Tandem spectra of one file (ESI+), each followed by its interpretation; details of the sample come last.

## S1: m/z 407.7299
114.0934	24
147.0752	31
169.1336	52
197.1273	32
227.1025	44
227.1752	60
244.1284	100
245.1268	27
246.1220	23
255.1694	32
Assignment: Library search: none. No confident formula. Low-mass fragments fit 147.0752 C5H11N2O3+. Eluted at 230 s.

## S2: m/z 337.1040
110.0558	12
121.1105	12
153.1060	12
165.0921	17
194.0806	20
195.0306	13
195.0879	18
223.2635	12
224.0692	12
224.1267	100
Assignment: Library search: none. No confident formula. Eluted at 502 s.

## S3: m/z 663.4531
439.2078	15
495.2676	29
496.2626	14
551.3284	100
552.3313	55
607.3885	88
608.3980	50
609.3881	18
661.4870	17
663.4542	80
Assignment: Likely formula C42H63O4P ([M+H]+, ion C42H64O4P+). Likely class: Organic phosphoric acids and derivatives. Eluted at 642 s.
Ranked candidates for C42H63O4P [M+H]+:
  Tris(2,4-di-tert-butylphenyl)phosphate, CC(C)(C)c1ccc(OP(=O)(Oc2ccc(C(C)(C)C)cc2C(C)(C)C)Oc2ccc(C(C)(C)C)cc2C(C)(C)C)c(C(C)(C)C)c1: 0.43
  tris(2,6-ditert-butylphenyl) phosphate, CC(C)(C)c1cccc(C(C)(C)C)c1OP(=O)(Oc1c(C(C)(C)C)cccc1C(C)(C)C)Oc1c(C(C)(C)C)cccc1C(C)(C)C: 0.06
  CC(C)(C)c1cc(OP(=O)(Oc2ccc(C(C)(C)C)cc2C(C)(C)C)Oc2ccc(C(C)(C)C)cc2C(C)(C)C)cc(C(C)(C)C)c1: 0.03
  other: 0.48
Fragment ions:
  m/z 663.4542 C42H64O4P+ precursor
  m/z 607.3885 C38H56O4P+ (C4H8 lost)
  m/z 551.3284 C34H48O4P+ (C8H16 lost)
  m/z 495.2676 C30H40O4P+ (C12H24 lost)

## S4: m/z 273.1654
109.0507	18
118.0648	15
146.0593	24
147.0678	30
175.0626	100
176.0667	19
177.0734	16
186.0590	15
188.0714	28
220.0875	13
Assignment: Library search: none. No confident formula. Eluted at 758 s.

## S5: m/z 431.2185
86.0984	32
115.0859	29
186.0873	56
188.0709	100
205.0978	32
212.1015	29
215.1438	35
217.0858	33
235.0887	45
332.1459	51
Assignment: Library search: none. No confident formula. Low-mass fragments fit 115.0859 C5H11N2O+. Eluted at 77 s.

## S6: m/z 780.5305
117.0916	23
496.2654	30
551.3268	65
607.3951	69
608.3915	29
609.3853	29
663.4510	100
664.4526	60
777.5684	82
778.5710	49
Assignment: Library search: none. No confident formula. Low-mass fragments fit 117.0916 C6H13O2+. Eluted at 597 s.

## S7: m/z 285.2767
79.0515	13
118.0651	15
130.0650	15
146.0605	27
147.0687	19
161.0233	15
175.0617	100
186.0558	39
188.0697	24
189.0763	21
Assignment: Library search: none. No confident formula. Eluted at 523 s.

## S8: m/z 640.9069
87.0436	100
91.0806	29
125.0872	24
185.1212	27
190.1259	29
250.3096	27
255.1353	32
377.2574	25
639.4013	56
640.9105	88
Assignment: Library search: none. No confident formula. Low-mass fragments fit 87.0436 C4H7O2+. Eluted at 568 s.

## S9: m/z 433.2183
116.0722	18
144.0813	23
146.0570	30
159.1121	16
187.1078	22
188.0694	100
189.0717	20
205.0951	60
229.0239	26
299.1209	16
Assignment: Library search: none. No confident formula. Low-mass fragments fit 144.0813 C10H10N+. Eluted at 128 s.

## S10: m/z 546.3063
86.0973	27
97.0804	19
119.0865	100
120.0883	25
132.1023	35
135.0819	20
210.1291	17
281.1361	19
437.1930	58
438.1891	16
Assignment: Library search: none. No confident formula. Low-mass fragments fit 132.1023 C6H14NO2+, 86.0973 C5H12N+. Eluted at 370 s.

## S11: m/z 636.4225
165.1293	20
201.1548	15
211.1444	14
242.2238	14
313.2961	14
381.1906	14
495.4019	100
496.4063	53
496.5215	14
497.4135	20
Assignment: Best ion formula, uncertain: C32H63NO9P+. Eluted at 495 s.
Fragment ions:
  m/z 497.4135 C30H58O3P+ (C2H5NO6 lost)
  m/z 495.4019 C30H55O5+ (C2H8NO4P lost)
  m/z 211.1444 C9H24O3P+

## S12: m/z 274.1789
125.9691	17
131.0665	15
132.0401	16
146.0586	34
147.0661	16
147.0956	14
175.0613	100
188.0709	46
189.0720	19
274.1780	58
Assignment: Likely formula C17H23NO2 ([M+H]+, ion C17H24NO2+). Eluted at 570 s.
Fragment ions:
  m/z 274.1780 C17H24NO2+ precursor
  m/z 188.0709 C11H10NO2+ (C6H14 lost)
  m/z 146.0586 C9H8NO+ (C8H16O lost)

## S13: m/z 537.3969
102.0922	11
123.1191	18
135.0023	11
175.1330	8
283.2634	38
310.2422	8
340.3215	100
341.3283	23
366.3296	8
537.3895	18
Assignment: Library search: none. No confident formula. Low-mass fragments fit 102.0922 C5H12NO+. Eluted at 469 s.

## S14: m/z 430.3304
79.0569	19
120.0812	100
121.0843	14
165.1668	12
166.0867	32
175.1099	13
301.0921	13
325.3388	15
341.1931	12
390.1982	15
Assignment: Composition C27H44NO3+; not identified further. Much of the strong signal is not assigned to this ion. Eluted at 538 s.

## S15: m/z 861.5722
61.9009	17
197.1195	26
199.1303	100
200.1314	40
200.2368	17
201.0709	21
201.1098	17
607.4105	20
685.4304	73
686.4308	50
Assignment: Best ion formula, uncertain: C48H82N2O9P+. A better scan would help confirm this. Eluted at 563 s.
Fragment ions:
  m/z 201.1098 C10H17O4+
  m/z 200.2368 C13H30N+

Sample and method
Organism or sample type: Achromobacter xylosoxidans
Instrument: maXis
Preparation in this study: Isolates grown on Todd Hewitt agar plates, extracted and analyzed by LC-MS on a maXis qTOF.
Medium: Todd Hewitt agar
Material: clinical isolate from cystic fibrosis patient
Title: CF Strains Todd Hewitt Agar
